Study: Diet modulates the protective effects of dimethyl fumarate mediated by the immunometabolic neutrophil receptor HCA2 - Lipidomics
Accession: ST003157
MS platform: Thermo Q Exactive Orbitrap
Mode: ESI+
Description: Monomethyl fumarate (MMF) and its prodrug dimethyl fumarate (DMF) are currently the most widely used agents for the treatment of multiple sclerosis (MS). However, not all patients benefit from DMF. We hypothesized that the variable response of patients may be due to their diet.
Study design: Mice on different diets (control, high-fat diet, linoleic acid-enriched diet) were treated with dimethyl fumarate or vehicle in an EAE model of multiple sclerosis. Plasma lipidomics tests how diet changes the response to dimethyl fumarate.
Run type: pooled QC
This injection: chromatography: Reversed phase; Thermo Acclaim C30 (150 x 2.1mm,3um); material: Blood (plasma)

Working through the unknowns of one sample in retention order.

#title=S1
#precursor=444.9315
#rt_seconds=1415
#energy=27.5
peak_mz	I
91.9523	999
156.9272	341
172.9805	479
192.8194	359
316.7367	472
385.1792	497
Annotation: Reads as inorganic or metal-containing ion. Estimated probability 0.65.

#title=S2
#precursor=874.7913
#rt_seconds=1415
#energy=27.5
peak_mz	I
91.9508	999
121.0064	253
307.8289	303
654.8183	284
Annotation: Ion formula C55H104NO6+; adduct and structure open. This scan alone may not settle the call. Much of the strong signal is not assigned to this ion.

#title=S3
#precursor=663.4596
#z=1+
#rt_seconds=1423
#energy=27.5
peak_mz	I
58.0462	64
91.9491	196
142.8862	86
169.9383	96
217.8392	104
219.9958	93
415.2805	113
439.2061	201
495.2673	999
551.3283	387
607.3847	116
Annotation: [M+H]+ of C42H63O4P; probably Tris(2,4-di-tert-butylphenyl)phosphate, CC(C)(C)c1ccc(OP(=O)(Oc2ccc(C(C)(C)C)cc2C(C)(C)C)Oc2ccc(C(C)(C)C)cc2C(C)(C)C)c(C(C)(C)C)c1 or a near isomer. Estimated probability 0.84.
Annotated peaks: 551.3283 = C34H48O4P+ (loss of C8H16) | 495.2673 = C30H40O4P+ (loss of C12H24) | 439.2061 = C26H32O4P+
Ranked candidates for C42H63O4P [M+H]+: Tris(2,4-di-tert-butylphenyl)phosphate, CC(C)(C)c1ccc(OP(=O)(Oc2ccc(C(C)(C)C)cc2C(C)(C)C)Oc2ccc(C(C)(C)C)cc2C(C)(C)C)c(C(C)(C)C)c1 (0.37) | tris(3,5-ditert-butylphenyl) phosphate, CC(C)(C)c1cc(OP(=O)(Oc2cc(C(C)(C)C)cc(C(C)(C)C)c2)Oc2cc(C(C)(C)C)cc(C(C)(C)C)c2)cc(C(C)(C)C)c1 (0.04) | other (0.59)

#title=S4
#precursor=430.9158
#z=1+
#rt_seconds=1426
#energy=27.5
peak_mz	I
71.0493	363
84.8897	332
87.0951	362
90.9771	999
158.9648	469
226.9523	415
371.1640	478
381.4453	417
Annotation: Reads as inorganic or metal-containing ion. This scan alone may not settle the call. Estimated probability 0.78.

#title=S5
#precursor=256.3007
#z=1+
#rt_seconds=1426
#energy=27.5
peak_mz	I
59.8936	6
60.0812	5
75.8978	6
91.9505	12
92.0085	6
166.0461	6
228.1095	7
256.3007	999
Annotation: Ion formula C17H38N+; adduct and structure open. This scan alone may not settle the call.

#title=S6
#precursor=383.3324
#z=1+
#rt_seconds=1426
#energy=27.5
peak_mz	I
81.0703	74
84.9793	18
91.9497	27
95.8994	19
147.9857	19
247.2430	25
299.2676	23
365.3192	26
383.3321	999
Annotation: Ion formula probably C27H43O+. Class: Steroids and steroid derivatives. This scan alone may not settle the call. Estimated probability 0.72.
Annotated peaks: 383.3321 = C27H43O+ (precursor) | 365.3192 = C27H41+ (loss of H2O) | 247.2430 = C18H31+ (loss of C9H12O) | 81.0703 = C6H9+
Ranked candidates for C27H42O [M+H]+: 3,5-cholestadien-7-one, CC(C)CCCC(C)C1CCC2C3C(=O)C=C4C=CCCC4(C)C3CCC12C (0.22) | CC(C)CCCC(C)C1CCC2C3=CC=C4CC(=O)CCC4(C)C3CCC21C (0.05) | CC(C)CCCC(C)C1CCC2C3C(C=O)=C4C=CCCC4(C)C3CCC12C (0.05) | CC(C)CCCC(C)C1CCC2C3CC(=O)C4=CC=CCC4(C)C3CCC12C (0.03) | other (0.65)

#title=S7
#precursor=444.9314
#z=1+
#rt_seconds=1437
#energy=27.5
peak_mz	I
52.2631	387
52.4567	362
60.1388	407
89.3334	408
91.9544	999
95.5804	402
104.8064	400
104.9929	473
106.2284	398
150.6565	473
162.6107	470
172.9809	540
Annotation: Reads as inorganic or metal-containing ion. Estimated probability 0.80.

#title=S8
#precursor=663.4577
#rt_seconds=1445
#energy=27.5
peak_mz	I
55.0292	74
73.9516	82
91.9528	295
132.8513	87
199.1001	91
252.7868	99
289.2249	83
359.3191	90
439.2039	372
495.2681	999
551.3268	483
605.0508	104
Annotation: Tentatively Tris(2,4-di-tert-butylphenyl)phosphate, CC(C)(C)c1ccc(OP(=O)(Oc2ccc(C(C)(C)C)cc2C(C)(C)C)Oc2ccc(C(C)(C)C)cc2C(C)(C)C)c(C(C)(C)C)c1 (C42H63O4P, [M+H]+). This scan alone may not settle the call. Estimated probability 0.64.
Annotated peaks: 551.3268 = C34H48O4P+ (loss of C8H16) | 495.2681 = C30H40O4P+ (loss of C12H24) | 439.2039 = C26H32O4P+
Ranked candidates for C42H63O4P [M+H]+: Tris(2,4-di-tert-butylphenyl)phosphate, CC(C)(C)c1ccc(OP(=O)(Oc2ccc(C(C)(C)C)cc2C(C)(C)C)Oc2ccc(C(C)(C)C)cc2C(C)(C)C)c(C(C)(C)C)c1 (0.64) | tris(3,5-ditert-butylphenyl) phosphate, CC(C)(C)c1cc(OP(=O)(Oc2cc(C(C)(C)C)cc(C(C)(C)C)c2)Oc2cc(C(C)(C)C)cc(C(C)(C)C)c2)cc(C(C)(C)C)c1 (0.06) | other (0.30)

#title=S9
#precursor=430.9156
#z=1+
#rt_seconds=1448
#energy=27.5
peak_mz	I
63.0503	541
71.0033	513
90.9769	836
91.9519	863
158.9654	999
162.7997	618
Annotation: Likely salt cluster ion: C6O6F9Na4+. Estimated probability 0.94.

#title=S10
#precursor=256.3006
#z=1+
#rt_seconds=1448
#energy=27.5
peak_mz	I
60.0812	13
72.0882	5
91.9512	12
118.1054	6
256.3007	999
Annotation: Ion formula probably C17H38N+.

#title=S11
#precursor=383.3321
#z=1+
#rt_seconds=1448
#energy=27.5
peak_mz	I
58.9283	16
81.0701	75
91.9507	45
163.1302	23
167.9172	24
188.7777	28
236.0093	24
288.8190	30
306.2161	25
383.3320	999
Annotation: Ion formula C27H43O+; adduct and structure open. This scan alone may not settle the call.

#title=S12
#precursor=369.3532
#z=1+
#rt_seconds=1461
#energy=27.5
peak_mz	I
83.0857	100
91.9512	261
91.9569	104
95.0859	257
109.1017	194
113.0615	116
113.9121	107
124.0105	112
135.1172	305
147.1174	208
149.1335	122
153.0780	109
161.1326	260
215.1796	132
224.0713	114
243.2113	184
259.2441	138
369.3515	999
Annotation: [M+H-2H2O]+ of C27H48O2; a weak lead is 5-beta-cholestan-3-beta,6-beta-diol, CC(C)CCCC(C)C1CCC2C3CC(O)C4CC(O)CCC4(C)C3CCC12C or something close to it. Class: Steroids and steroid derivatives. This scan alone may not settle the call. Estimated probability 0.65.
Annotated peaks: 369.3515 = C27H45+ (precursor) | 259.2441 = C19H31+ (loss of C8H14) | 243.2113 = C18H27+ (loss of C9H18) | 215.1796 = C16H23+ (loss of C11H22) | 161.1326 = C12H17+ | 149.1335 = C11H17+ | 147.1174 = C11H15+ | 135.1172 = C10H15+ | 109.1017 = C8H13+ | 95.0859 = C7H11+ | 83.0857 = C6H11+

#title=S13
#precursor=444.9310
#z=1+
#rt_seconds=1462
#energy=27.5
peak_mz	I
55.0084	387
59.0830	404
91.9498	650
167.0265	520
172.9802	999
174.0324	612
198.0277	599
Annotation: Reads as inorganic or metal-containing ion. This scan alone may not settle the call. Estimated probability 0.78.

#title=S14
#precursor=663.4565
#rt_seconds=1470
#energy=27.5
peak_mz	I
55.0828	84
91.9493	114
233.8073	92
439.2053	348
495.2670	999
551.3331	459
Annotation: [M+H]+ of C42H63O4P; probably Tris(2,4-di-tert-butylphenyl)phosphate, CC(C)(C)c1ccc(OP(=O)(Oc2ccc(C(C)(C)C)cc2C(C)(C)C)Oc2ccc(C(C)(C)C)cc2C(C)(C)C)c(C(C)(C)C)c1 or a near isomer. Class: Organic phosphoric acids and derivatives. Estimated probability 0.73.
Annotated peaks: 551.3331 = C34H48O4P+ (loss of C8H16) | 495.2670 = C30H40O4P+ (loss of C12H24) | 439.2053 = C26H32O4P+
Ranked candidates for C42H63O4P [M+H]+: Tris(2,4-di-tert-butylphenyl)phosphate, CC(C)(C)c1ccc(OP(=O)(Oc2ccc(C(C)(C)C)cc2C(C)(C)C)Oc2ccc(C(C)(C)C)cc2C(C)(C)C)c(C(C)(C)C)c1 (0.39) | tris(3,5-ditert-butylphenyl) phosphate, CC(C)(C)c1cc(OP(=O)(Oc2cc(C(C)(C)C)cc(C(C)(C)C)c2)Oc2cc(C(C)(C)C)cc(C(C)(C)C)c2)cc(C(C)(C)C)c1 (0.04) | other (0.57)

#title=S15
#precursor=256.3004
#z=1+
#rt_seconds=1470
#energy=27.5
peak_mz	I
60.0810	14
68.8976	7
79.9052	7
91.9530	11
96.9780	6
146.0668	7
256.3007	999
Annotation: Ion formula probably C17H38N+.
